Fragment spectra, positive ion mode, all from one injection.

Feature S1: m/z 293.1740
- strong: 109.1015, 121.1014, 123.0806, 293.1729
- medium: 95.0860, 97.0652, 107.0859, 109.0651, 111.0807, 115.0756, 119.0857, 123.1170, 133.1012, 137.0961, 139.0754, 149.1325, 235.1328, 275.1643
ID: Precursor loses H2O to 275.1643. Tentative formulas, best first: C17H25O4+ (score 0.88, explains 96%); C12H26ClN4O2+ (score 0.09, explains 100%). The first would be C17H24O4 as [M+H]+. If C17H25O4+: fragments: 275.1643 C17H23O3+, 235.1328 C14H19O3+, 149.1325 C11H17+, 139.0754 C8H11O2+, 119.0857 C9H11+, 115.0756 C6H11O2+, 111.0807 C7H11O+, 109.1015 C8H13+, 109.0651 C7H9O+, 107.0859 C8H11+, 97.0652 C6H9O+, 95.0860 C7H11+. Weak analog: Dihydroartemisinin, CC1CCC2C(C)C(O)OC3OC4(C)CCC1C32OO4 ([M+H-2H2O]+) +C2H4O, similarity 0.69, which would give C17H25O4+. Observed at 523 s.

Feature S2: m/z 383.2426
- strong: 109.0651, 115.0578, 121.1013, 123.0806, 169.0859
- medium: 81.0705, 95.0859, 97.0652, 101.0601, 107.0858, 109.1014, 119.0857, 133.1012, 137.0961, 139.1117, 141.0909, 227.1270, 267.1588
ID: Likely formula C21H34O6 ([M+H]+, ion C21H35O6+). Observed at 528 s.
Peaks:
- 81.0705: C6H9+
- 95.0859: C7H11+
- 97.0652: C6H9O+
- 101.0601: C5H9O2+
- 107.0858: C8H11+
- 109.0651: C7H9O+
- 109.1014: C8H13+
- 119.0857: C9H11+
- 139.1117: C9H15O+
- 141.0909: C8H13O2+
- 169.0859: C9H13O3+

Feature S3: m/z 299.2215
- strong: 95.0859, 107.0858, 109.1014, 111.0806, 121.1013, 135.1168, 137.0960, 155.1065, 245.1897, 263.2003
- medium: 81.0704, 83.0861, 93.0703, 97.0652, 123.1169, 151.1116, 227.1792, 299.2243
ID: Ion formula C17H31O4+; adduct and structure open. Observed at 575 s.
Peaks:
- 81.0704: C6H9+
- 83.0861: C6H11+
- 93.0703: C7H9+
- 95.0859: C7H11+
- 97.0652: C6H9O+
- 107.0858: C8H11+ (C9H20O4 lost)
- 109.1014: C8H13+ (C9H18O4 lost)
- 111.0806: C7H11O+ (C10H20O3 lost)
- 151.1116: C10H15O+ (C7H16O3 lost)
- 155.1065: C9H15O2+ (C8H16O2 lost)
- 227.1792: C17H23+ (H8O4 lost)
- 299.2243: C17H31O4+ (precursor)

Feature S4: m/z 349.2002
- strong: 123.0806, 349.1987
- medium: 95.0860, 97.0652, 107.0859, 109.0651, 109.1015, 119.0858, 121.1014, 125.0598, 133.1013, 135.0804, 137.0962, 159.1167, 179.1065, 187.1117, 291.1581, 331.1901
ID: Precursor loses H2O to 331.1901. By mass alone: 125.0598 C7H9O2+, 119.0858 C9H11+, 109.1015 C8H13+, 109.0651 C7H9O+, 107.0859 C8H11+, 97.0652 C6H9O+, 95.0860 C7H11+. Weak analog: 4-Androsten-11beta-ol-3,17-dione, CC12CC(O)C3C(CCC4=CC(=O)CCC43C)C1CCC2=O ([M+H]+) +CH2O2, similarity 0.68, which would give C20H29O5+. Observed at 537 s.

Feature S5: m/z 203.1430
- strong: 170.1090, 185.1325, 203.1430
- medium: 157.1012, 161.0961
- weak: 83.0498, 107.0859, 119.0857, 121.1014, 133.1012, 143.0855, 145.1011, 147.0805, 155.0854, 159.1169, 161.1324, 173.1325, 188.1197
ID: Likely formula C14H18O ([M+H]+, ion C14H19O+). Observed at 569 s.
Peaks:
- 83.0498: C5H7O+ (C9H12 lost)
- 119.0857: C9H11+ (C5H8O lost)
- 155.0854: C12H11+ (C2H8O lost)
- 157.1012: C12H13+ (C2H6O lost)
- 159.1169: C12H15+ (C2H4O lost)
- 161.0961: C11H13O+ (C3H6 lost)
- 161.1324: C12H17+ (C2H2O lost)
- 170.1090: C13H14+•
- 173.1325: C13H17+ (CH2O lost)
- 185.1325: C14H17+ (H2O lost)
- 203.1430: C14H19O+ (precursor)

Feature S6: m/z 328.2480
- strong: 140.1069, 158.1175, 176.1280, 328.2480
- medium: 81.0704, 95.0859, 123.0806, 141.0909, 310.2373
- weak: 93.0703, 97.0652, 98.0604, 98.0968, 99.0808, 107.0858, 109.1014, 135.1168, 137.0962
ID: [M+H]+ of C18H33NO4; probably CC(C)CC1NC(=O)CCCCCCCC(C)OC(=O)CC1O or a near isomer. Observed at 538 s.
Peaks:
- 81.0704: C6H9+
- 95.0859: C7H11+
- 99.0808: C6H11O+
- 140.1069: C8H14NO+ (C10H20O3 lost)
- 141.0909: C8H13O2+ (C10H21NO2 lost)
- 158.1175: C8H16NO2+ (C10H18O2 lost)
- 176.1280: C8H18NO3+ (C10H16O lost)
- 328.2480: C18H34NO4+ (precursor)
Candidates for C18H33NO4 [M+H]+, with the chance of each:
- CC(C)CC1NC(=O)CCCCCCCC(C)OC(=O)CC1O, p=0.31
- none of these, p=0.69

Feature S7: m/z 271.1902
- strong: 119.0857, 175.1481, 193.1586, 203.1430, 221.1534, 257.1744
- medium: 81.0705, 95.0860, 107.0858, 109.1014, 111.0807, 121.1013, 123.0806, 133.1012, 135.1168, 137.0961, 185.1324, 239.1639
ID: A weak lead: FA 14:2;O2 methyl ester, C15H26O4, [M+H]+. Observed at 579 s.
Peaks:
- 81.0705: C6H9+ (C9H18O4 lost)
- 95.0860: C7H11+ (C8H16O4 lost)
- 107.0858: C8H11+ (C7H16O4 lost)
- 109.1014: C8H13+ (C7H14O4 lost)
- 111.0807: C7H11O+ (C8H16O3 lost)
- 119.0857: C9H11+ (C6H16O4 lost)
- 175.1481: C13H19+ (C2H8O4 lost)
- 185.1324: C14H17+ (CH10O4 lost)
- 193.1586: C13H21O+ (C2H6O3 lost)
- 203.1430: C14H19O+ (CH8O3 lost)
- 221.1534: C14H21O2+ (CH6O2 lost)

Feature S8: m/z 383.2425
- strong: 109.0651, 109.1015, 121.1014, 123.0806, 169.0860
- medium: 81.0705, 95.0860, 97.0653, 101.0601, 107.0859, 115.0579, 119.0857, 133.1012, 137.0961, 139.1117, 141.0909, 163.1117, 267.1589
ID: Likely formula C21H34O6 ([M+H]+, ion C21H35O6+). Observed at 535 s.
Peaks:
- 81.0705: C6H9+
- 95.0860: C7H11+
- 97.0653: C6H9O+
- 101.0601: C5H9O2+
- 107.0859: C8H11+
- 109.0651: C7H9O+
- 109.1015: C8H13+
- 119.0857: C9H11+
- 139.1117: C9H15O+
- 141.0909: C8H13O2+
- 163.1117: C11H15O+
- 169.0860: C9H13O3+

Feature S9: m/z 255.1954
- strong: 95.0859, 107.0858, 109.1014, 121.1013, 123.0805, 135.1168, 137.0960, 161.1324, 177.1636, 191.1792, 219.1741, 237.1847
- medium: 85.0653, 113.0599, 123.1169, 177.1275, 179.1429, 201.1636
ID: Likely formula C15H26O3 ([M+H]+, ion C15H27O3+). Observed at 556 s.
Peaks:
- 85.0653: C5H9O+ (C10H18O2 lost)
- 95.0859: C7H11+ (C8H16O3 lost)
- 107.0858: C8H11+ (C7H16O3 lost)
- 109.1014: C8H13+ (C7H14O3 lost)
- 113.0599: C6H9O2+ (C9H18O lost)
- 161.1324: C12H17+ (C3H10O3 lost)
- 177.1275: C12H17O+ (C3H10O2 lost)
- 177.1636: C13H21+ (C2H6O3 lost)
- 179.1429: C12H19O+ (C3H8O2 lost)
- 191.1792: C14H23+ (CH2O2 + H2O lost)
- 201.1636: C15H21+ (3 H2O lost)
- 219.1741: C15H23O+ (2 H2O lost)
- 237.1847: C15H25O2+ (H2O lost)

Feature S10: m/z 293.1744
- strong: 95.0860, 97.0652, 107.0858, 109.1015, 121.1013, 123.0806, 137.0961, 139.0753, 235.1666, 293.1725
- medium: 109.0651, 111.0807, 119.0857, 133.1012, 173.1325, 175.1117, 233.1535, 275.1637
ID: Precursor loses H2O to 275.1637, C2H4O2 to 233.1535. By mass alone: 119.0857 C9H11+, 111.0807 C7H11O+, 109.1015 C8H13+, 109.0651 C7H9O+, 107.0858 C8H11+, 97.0652 C6H9O+, 95.0860 C7H11+. Observed at 535 s.

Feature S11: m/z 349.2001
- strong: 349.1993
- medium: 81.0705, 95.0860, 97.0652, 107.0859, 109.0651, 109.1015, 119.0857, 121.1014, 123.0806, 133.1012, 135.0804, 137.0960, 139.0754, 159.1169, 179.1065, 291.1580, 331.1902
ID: Precursor loses H2O to 331.1902. Tentative formulas, best first: C20H29O5+ (score 0.85, explains 85%). If C20H29O5+: assigned ions: 179.1065 C11H15O2+, 159.1169 C12H15+, 139.0754 C8H11O2+, 119.0857 C9H11+, 109.1015 C8H13+, 109.0651 C7H9O+, 107.0859 C8H11+, 97.0652 C6H9O+, 95.0860 C7H11+, 81.0705 C6H9+. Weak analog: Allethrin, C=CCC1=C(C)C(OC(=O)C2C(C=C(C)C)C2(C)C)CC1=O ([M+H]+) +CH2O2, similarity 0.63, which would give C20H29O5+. Observed at 531 s.

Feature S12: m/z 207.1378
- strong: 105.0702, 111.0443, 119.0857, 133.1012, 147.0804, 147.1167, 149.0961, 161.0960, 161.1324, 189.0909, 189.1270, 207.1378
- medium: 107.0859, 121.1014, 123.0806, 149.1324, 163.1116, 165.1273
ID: Ion formula C13H19O2+; adduct and structure open. Observed at 535 s.
Peaks:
- 105.0702: C8H9+ (C5H10O2 lost)
- 107.0859: C8H11+ (C5H8O2 lost)
- 111.0443: C6H7O2+ (C7H12 lost)
- 119.0857: C9H11+ (C4H8O2 lost)
- 147.0804: C10H11O+ (C3H8O lost)
- 149.1324: C11H17+ (C2H2O2 lost)
- 161.0960: C11H13O+ (C2H6O lost)
- 161.1324: C12H17+ (CH2O2 lost)
- 163.1116: C11H15O+ (C2H4O lost)
- 165.1273: C11H17O+ (C2H2O lost)
- 189.1270: C13H17O+ (H2O lost)
- 207.1378: C13H19O2+ (precursor)

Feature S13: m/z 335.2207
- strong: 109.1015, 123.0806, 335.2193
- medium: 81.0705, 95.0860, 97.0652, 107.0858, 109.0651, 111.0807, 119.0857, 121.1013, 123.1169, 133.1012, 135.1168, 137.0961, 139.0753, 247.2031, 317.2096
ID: By mass alone: 119.0857 C9H11+, 111.0807 C7H11O+, 109.1015 C8H13+, 109.0651 C7H9O+, 107.0858 C8H11+, 97.0652 C6H9O+, 95.0860 C7H11+, 81.0705 C6H9+. Observed at 574 s.

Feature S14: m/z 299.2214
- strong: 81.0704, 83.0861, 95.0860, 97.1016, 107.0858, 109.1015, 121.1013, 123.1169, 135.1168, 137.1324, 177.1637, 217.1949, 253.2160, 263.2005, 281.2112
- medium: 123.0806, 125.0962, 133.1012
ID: Likely formula C17H30O4 ([M+H]+, ion C17H31O4+). Observed at 556 s.
Peaks:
- 81.0704: C6H9+
- 83.0861: C6H11+
- 95.0860: C7H11+
- 97.1016: C7H13+
- 107.0858: C8H11+ (C9H20O4 lost)
- 109.1015: C8H13+ (C9H18O4 lost)
- 125.0962: C8H13O+ (C9H18O3 lost)
- 137.1324: C10H17+ (C7H14O4 lost)
- 177.1637: C13H21+ (C4H10O4 lost)
- 217.1949: C16H25+ (CH6O4 lost)
- 253.2160: C16H29O2+ (CH2O2 lost)
- 263.2005: C17H27O2+ (2 H2O lost)
- 281.2112: C17H29O3+ (H2O lost)

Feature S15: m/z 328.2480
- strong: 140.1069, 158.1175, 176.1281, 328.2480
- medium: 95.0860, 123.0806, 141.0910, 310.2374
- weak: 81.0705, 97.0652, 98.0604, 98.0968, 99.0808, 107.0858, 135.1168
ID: [M+H]+ of C18H33NO4; probably CC(C)CC1NC(=O)CCCCCCCC(C)OC(=O)CC1O or a near isomer. Observed at 532 s.
Peaks:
- 81.0705: C6H9+
- 95.0860: C7H11+
- 99.0808: C6H11O+
- 140.1069: C8H14NO+ (C10H20O3 lost)
- 141.0910: C8H13O2+ (C10H21NO2 lost)
- 158.1175: C8H16NO2+ (C10H18O2 lost)
- 176.1281: C8H18NO3+ (C10H16O lost)
- 328.2480: C18H34NO4+ (precursor)
Candidates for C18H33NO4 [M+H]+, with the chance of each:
- CC(C)CC1NC(=O)CCCCCCCC(C)OC(=O)CC1O, p=0.32
- none of these, p=0.68

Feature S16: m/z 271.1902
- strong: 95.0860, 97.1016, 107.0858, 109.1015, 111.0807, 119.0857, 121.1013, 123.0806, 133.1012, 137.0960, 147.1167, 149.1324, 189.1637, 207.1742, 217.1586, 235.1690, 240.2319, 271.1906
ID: Likely formula C15H26O4 ([M+H]+, ion C15H27O4+). Observed at 520 s.
Peaks:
- 95.0860: C7H11+ (C8H16O4 lost)
- 97.1016: C7H13+ (C8H14O4 lost)
- 107.0858: C8H11+ (C7H16O4 lost)
- 109.1015: C8H13+ (C7H14O4 lost)
- 111.0807: C7H11O+ (C8H16O3 lost)
- 119.0857: C9H11+ (C6H16O4 lost)
- 149.1324: C11H17+ (C4H10O4 lost)
- 189.1637: C14H21+ (CH6O4 lost)
- 207.1742: C14H23O+ (CH2O2 + H2O lost)
- 217.1586: C15H21O+ (3 H2O lost)
- 235.1690: C15H23O2+ (2 H2O lost)
- 271.1906: C15H27O4+ (precursor)

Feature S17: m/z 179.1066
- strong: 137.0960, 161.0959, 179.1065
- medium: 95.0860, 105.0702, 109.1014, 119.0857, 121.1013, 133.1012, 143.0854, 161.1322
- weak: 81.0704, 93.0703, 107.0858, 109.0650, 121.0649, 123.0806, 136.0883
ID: Likely formula C11H14O2 ([M+H]+, ion C11H15O2+). Likely class: Organooxygen compounds. Observed at 553 s.
Peaks:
- 95.0860: C7H11+ (C4H4O2 lost)
- 105.0702: C8H9+ (C3H6O2 lost)
- 109.1014: C8H13+ (C3H2O2 lost)
- 119.0857: C9H11+ (C2H4O2 lost)
- 143.0854: C11H11+ (2 H2O lost)
- 161.0959: C11H13O+ (H2O lost)
- 179.1065: C11H15O2+ (precursor)
Candidates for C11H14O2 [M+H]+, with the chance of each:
- 3-acetyl-2,4,4-trimethylcyclohexa-2,5-dien-1-one, CC(=O)C1=C(C)C(=O)C=CC1(C)C, p=0.16
- 2,6-dimethyl-6-(2-oxopropyl)cyclohexa-2,4-dien-1-one, CC(=O)CC1(C)C=CC=C(C)C1=O, p=0.10
- 5-acetyl-4,6,6-trimethylcyclohexa-2,4-dien-1-one, CC(=O)C1=C(C)C=CC(=O)C1(C)C, p=0.07
- none of these, p=0.67

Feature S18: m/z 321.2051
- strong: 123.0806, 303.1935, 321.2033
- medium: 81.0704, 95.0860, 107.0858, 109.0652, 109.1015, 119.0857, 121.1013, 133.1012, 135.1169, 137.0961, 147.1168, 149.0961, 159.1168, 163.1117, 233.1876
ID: By mass alone: 119.0857 C9H11+, 109.1015 C8H13+, 109.0652 C7H9O+, 107.0858 C8H11+, 95.0860 C7H11+, 81.0704 C6H9+. Observed at 555 s.

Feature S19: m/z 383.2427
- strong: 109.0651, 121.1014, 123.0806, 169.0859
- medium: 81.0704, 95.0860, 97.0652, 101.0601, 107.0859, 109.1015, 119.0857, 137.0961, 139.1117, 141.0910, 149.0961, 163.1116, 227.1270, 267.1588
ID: Likely formula C21H34O6 ([M+H]+, ion C21H35O6+). Observed at 541 s.
Peaks:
- 81.0704: C6H9+
- 95.0860: C7H11+
- 97.0652: C6H9O+
- 101.0601: C5H9O2+
- 107.0859: C8H11+
- 109.0651: C7H9O+
- 109.1015: C8H13+
- 119.0857: C9H11+
- 139.1117: C9H15O+
- 141.0910: C8H13O2+
- 163.1116: C11H15O+
- 169.0859: C9H13O3+

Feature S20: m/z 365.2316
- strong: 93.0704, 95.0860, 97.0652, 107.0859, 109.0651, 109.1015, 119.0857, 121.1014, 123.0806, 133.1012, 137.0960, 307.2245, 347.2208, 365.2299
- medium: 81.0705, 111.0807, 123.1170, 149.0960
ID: Tentative formulas, best first: C21H33O5+ (score 0.86, explains 73%). If C21H33O5+: assigned ions: 119.0857 C9H11+, 111.0807 C7H11O+, 109.1015 C8H13+, 109.0651 C7H9O+, 107.0859 C8H11+, 97.0652 C6H9O+, 95.0860 C7H11+, 93.0704 C7H9+, 81.0705 C6H9+. Observed at 564 s.

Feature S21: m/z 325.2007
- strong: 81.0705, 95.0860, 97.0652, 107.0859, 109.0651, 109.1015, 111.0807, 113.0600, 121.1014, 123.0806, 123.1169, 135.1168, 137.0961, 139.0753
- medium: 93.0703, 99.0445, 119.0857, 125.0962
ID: Best ion formula, uncertain: C18H29O5+. Observed at 568 s.
Peaks:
- 81.0705: C6H9+
- 93.0703: C7H9+
- 95.0860: C7H11+
- 97.0652: C6H9O+
- 99.0445: C5H7O2+
- 107.0859: C8H11+
- 109.0651: C7H9O+
- 109.1015: C8H13+
- 111.0807: C7H11O+
- 113.0600: C6H9O2+
- 119.0857: C9H11+
- 125.0962: C8H13O+
- 139.0753: C8H11O2+ (C10H18O3 lost)

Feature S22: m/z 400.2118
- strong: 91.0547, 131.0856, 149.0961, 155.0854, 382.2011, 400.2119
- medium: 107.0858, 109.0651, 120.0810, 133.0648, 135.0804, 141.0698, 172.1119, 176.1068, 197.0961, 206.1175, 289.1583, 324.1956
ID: Ion formula C23H30NO5+; adduct and structure open. Observed at 570 s.
Peaks:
- 91.0547: C7H7+
- 107.0858: C8H11+
- 109.0651: C7H9O+
- 120.0810: C8H10N+
- 131.0856: C10H11+
- 133.0648: C9H9O+
- 141.0698: C11H9+
- 155.0854: C12H11+
- 172.1119: C12H14N+
- 176.1068: C11H14NO+
- 197.0961: C14H13O+
- 206.1175: C12H16NO2+ (C11H14O3 lost)
- 400.2119: C23H30NO5+ (precursor)

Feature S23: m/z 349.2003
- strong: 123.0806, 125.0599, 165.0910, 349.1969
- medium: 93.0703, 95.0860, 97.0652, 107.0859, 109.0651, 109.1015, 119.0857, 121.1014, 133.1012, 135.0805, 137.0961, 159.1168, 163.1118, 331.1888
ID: By mass alone: 163.1118 C11H15O+, 125.0599 C7H9O2+, 119.0857 C9H11+, 109.1015 C8H13+, 109.0651 C7H9O+, 107.0859 C8H11+, 97.0652 C6H9O+, 95.0860 C7H11+, 93.0703 C7H9+. Observed at 547 s.

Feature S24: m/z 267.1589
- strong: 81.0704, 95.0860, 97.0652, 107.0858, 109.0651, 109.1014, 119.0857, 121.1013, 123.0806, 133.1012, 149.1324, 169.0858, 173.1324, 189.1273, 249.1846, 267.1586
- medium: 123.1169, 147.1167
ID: Ion formula C15H23O4+; adduct and structure open. Observed at 524 s.
Peaks:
- 81.0704: C6H9+ (C9H14O4 lost)
- 95.0860: C7H11+ (C8H12O4 lost)
- 97.0652: C6H9O+ (C9H14O3 lost)
- 107.0858: C8H11+ (C7H12O4 lost)
- 109.0651: C7H9O+ (C8H14O3 lost)
- 109.1014: C8H13+ (C7H10O4 lost)
- 119.0857: C9H11+ (C6H12O4 lost)
- 149.1324: C11H17+ (C4H6O4 lost)
- 169.0858: C9H13O3+ (C6H10O lost)
- 173.1324: C13H17+ (C2H6O4 lost)
- 189.1273: C13H17O+ (C2H6O3 lost)
- 267.1586: C15H23O4+ (precursor)
Candidates, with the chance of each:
- Dihydroartemisinin, CC1CCC2C(C)C(O)OC3OC4(C)CCC1C32OO4 as [M+H-H2O]+, p=0.27
- CC1=COC2OC3(C)CCC4C(C)CCC1C24OO3 as [M+H]+, p=0.06
- CC1=CC2OC3C(O)C(O)C(C)(C2(C)CC1)C31CO1 as [M+H]+, p=0.06
- Xanthoxic acid, CC(C=CC12OC1(C)CC(O)CC2(C)C)=CC(=O)O as [M+H]+, p=0.05
- Deoxyartemisinin, CC1CCC2C(C)C(=O)OC3OC4(C)CCC1C32O4 as [M+H]+, p=0.04
- none of these, p=0.52

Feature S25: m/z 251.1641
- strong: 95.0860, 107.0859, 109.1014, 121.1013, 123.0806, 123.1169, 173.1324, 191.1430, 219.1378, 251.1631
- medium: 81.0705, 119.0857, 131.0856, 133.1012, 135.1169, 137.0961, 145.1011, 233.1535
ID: Precursor loses H2O to 233.1535, CH4O to 219.1378, C2H4O2 to 191.1430. By mass alone: 131.0856 C10H11+, 119.0857 C9H11+, 109.1014 C8H13+, 107.0859 C8H11+, 95.0860 C7H11+, 81.0705 C6H9+. Observed at 578 s.

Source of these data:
Source given for the study: environmental samples
Mass spectrometer: Q Exactive
Material: seawater dissolved organic matter
Extract: PPL solid-phase extraction
Dataset: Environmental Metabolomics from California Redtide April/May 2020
